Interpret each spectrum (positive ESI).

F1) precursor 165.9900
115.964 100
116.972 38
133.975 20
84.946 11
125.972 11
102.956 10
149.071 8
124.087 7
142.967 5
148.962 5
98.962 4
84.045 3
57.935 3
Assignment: Likely inorganic or metal-containing ion. (p = 0.80). Retention time: 658 s.

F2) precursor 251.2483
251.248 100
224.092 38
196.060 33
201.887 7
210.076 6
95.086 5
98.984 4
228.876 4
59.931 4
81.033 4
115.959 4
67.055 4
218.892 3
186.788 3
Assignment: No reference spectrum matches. No formula scored well. Retention time: 624 s.

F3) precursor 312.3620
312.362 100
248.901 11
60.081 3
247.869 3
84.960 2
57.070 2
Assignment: Best ion formula, uncertain: C21H46N+. A better scan would help confirm this. Retention time: 626 s.

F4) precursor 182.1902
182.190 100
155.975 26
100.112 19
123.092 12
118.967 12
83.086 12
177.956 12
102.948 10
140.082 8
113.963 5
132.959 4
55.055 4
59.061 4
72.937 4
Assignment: Ion formula C12H24N+; adduct and structure open. Retention time: 829 s.

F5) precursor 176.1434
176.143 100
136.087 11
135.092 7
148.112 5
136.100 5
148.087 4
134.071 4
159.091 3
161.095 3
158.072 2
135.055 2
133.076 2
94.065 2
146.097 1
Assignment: Best ion formula, uncertain: C12H18N+. Retention time: 825 s.

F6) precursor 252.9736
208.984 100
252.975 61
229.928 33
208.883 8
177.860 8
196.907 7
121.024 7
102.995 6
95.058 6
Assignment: Likely inorganic or metal-containing ion. (p = 0.65). Retention time: 585 s.

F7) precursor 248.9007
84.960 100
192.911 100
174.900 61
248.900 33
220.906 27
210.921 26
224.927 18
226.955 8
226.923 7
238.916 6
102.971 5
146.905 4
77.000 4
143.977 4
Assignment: Likely inorganic or metal-containing ion. (p = 0.80). Retention time: 590 s.

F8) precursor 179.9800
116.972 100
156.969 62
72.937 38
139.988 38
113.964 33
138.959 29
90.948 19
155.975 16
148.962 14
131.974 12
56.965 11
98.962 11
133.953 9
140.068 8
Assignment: Likely inorganic or metal-containing ion. (p = 0.80). Retention time: 608 s.

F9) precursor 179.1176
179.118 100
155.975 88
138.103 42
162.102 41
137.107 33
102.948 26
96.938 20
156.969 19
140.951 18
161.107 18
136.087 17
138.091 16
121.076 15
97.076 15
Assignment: Best ion formula, uncertain: C10H15N2O+. This spectrum alone may not be enough to confirm it. Retention time: 826 s.

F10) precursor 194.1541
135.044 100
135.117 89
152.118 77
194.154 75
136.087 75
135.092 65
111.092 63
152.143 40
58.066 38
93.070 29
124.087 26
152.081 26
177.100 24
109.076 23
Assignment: Best ion formula, uncertain: C12H20NO+. Retention time: 829 s.

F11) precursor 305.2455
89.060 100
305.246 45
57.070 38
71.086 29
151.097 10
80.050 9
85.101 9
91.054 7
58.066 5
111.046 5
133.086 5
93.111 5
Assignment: Best ion formula, uncertain: C18H34NaO2+. Another ion of the same compound would help confirm this. (p = 0.80). Retention time: 636 s.
Annotated peaks: 57.070 = C4H9+; 71.086 = C5H11+; 85.101 = C6H13+; 91.054 = C7H7+; 305.246 = precursor

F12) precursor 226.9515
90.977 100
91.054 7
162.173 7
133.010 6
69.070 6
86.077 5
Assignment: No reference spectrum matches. No formula scored well. Retention time: 806 s.

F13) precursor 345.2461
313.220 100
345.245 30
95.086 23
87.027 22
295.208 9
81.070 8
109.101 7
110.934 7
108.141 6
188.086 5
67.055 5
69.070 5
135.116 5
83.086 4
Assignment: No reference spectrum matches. Tentative formulas, best first: C19H37O3S+ (score 0.22, explains 81%). Precursor loses CH4O to 313.220. Retention time: 635 s.

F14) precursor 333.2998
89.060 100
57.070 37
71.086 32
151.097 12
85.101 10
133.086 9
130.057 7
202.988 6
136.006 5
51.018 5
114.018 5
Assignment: Tentatively 2-[2-(2-tridecoxyethoxy)ethoxy]ethanol, CCCCCCCCCCCCCOCCOCCOCCO or a related isomer (C19H40O4, [M+H]+). Class: Organooxygen compounds. (p = 0.52). Retention time: 645 s.
Annotated peaks: 57.070 = C4H9+; 71.086 = C5H11+; 85.101 = C6H13+; 151.097 = C6H15O4+
Ranked candidates for C19H40O4 [M+H]+: 2-[2-(2-tridecoxyethoxy)ethoxy]ethanol, CCCCCCCCCCCCCOCCOCCOCCO: 0.37; 2-[2-[2-(11-methyldodecoxy)ethoxy]ethoxy]ethanol, CC(C)CCCCCCCCCCOCCOCCOCCO: 0.04; something else: 0.59

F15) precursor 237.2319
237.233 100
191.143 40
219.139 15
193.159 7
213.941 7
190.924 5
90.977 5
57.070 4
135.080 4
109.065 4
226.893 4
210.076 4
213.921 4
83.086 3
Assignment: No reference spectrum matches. No formula scored well. Retention time: 620 s.

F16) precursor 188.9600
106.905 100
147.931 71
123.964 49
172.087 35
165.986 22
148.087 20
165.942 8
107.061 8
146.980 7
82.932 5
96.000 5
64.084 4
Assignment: Likely inorganic or metal-containing ion. (p = 0.80). Retention time: 769 s.

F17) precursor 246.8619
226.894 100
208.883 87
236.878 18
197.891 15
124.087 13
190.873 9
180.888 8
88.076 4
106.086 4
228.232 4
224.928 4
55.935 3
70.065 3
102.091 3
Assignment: Likely inorganic or metal-containing ion. (p = 0.80). Retention time: 613 s.

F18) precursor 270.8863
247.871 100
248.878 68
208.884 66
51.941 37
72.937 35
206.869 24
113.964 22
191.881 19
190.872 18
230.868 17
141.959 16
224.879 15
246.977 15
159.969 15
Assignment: Likely inorganic or metal-containing ion. (p = 0.80). Retention time: 835 s.

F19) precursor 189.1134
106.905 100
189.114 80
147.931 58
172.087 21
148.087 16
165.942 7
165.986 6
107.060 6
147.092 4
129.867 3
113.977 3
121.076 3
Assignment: Ion formula C10H13N4+; adduct and structure open. A better scan would help confirm this. Much of the strong signal is not assigned to this ion. Retention time: 783 s.

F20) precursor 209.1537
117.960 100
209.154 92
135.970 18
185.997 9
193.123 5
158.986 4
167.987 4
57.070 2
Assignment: Best ion formula, uncertain: C13H21O2+. A better scan would help confirm this. Much of the strong signal is not assigned to this ion. Retention time: 622 s.

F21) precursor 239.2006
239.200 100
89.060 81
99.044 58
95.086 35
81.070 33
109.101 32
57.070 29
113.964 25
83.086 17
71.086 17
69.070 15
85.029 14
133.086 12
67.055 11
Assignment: Ion formula C15H27O2+; adduct and structure open. A better scan would help confirm this. (p = 0.98). Retention time: 639 s.
Annotated peaks: 57.070 = C4H9+; 67.055 = C5H7+; 69.070 = C5H9+; 71.086 = C5H11+; 81.070 = C6H9+; 83.086 = C6H11+; 85.029 = C4H5O2+; 95.086 = C7H11+; 99.044 = C5H7O2+; 109.101 = C8H13+; 239.200 = precursor

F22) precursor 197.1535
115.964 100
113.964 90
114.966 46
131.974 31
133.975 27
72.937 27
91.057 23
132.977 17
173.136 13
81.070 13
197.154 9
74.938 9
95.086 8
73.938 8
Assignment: Likely inorganic or metal-containing ion. (p = 0.80). Retention time: 630 s.

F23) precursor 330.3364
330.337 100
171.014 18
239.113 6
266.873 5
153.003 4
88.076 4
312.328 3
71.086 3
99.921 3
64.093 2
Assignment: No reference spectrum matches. No formula scored well. Retention time: 636 s.

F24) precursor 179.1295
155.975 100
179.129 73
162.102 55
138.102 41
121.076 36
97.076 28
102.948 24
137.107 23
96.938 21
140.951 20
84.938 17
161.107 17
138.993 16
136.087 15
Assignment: Best ion formula, uncertain: C9H15N4+. Retention time: 829 s.

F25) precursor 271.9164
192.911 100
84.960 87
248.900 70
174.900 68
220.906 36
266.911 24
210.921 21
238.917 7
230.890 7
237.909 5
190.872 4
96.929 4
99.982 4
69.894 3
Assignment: Likely inorganic or metal-containing ion. (p = 0.80). Retention time: 607 s.

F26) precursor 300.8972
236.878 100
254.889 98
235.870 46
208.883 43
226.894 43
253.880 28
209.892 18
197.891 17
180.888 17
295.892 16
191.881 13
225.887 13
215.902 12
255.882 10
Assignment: Likely inorganic or metal-containing ion. (p = 0.80). Retention time: 835 s.

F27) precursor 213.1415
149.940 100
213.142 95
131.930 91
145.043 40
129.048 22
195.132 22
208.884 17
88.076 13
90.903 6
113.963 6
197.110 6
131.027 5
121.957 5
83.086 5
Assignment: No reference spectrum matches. No formula scored well. Precursor loses H2O to 195.132. Retention time: 633 s.

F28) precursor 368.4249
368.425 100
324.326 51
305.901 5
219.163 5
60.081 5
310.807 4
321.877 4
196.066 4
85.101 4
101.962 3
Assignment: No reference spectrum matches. No formula scored well. Retention time: 628 s.

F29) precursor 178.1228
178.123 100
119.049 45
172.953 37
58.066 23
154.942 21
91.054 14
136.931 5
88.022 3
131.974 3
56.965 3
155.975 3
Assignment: Best ion formula, uncertain: C11H16NO+. (p = 0.89). Retention time: 585 s.
Annotated peaks: 58.066 = C3H8N+; 91.054 = C7H7+; 119.049 = C8H7O+; 178.123 = precursor
Ranked candidates for C11H16NO [M]+: trimethyl(phenacyl)azanium, C[N+](C)(C)CC(=O)c1ccccc1: 0.10; (2-formylphenyl)methyl-trimethylazanium, C[N+](C)(C)Cc1ccccc1C=O: 0.08; [(E)-2-(4-hydroxyphenyl)ethenyl]-trimethylazanium, C[N+](C)(C)C=Cc1ccc(O)cc1: 0.08; trimethyl-(4-methylbenzoyl)azanium, Cc1ccc(C(=O)[N+](C)(C)C)cc1: 0.04; something else: 0.70

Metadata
Instrument: Q Exactive
This injection: run type: blank
Data set: ABX 3D Mouse Plates 22-28
Accession: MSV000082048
